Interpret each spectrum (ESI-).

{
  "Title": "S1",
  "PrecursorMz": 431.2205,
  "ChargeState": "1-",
  "ms2": [[60.029,388],[69.091,516],[78.958,4599,"O3P-"],[96.969,403,"H2O4P-"],[114.989,614],[130.984,1667],[150.980,403],[151.818,387],[152.995,9999,"C3H6O5P-"],[158.978,3999],[226.966,1883],[231.929,438],[282.999,853],[300.993,2834],[363.216,560],[390.989,550],[431.219,2551,"precursor"]]
}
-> A weak lead: LPA 18:3, C21H37O7P, [M-H]-. Confidence 0.56. The spectrum may be mixed. Eluted at 531 s. Collision energy 40.

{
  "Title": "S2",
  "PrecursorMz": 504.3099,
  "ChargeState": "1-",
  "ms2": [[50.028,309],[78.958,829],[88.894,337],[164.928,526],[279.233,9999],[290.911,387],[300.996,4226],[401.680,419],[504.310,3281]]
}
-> Ion formula probably C25H47NO7P-. Eluted at 530 s. Collision energy 40.

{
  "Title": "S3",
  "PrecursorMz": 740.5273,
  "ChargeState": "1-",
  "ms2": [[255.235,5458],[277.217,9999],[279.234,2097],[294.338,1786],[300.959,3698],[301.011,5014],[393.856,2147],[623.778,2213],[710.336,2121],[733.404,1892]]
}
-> The ion is C41H75NO8P-. This scan alone may not settle the call. Eluted at 531 s. Collision energy 40.

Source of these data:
Species: Triticum aestivum
Acquired on: Thermo Q Exactive HF-X Orbitrap
Method: negative polarity, C18
Extract: 80% methanol
Material: grain
Strain: Zhengmai 7698
Sample metadata: sample source: wheat grains; cultivar: ZM7698
Title: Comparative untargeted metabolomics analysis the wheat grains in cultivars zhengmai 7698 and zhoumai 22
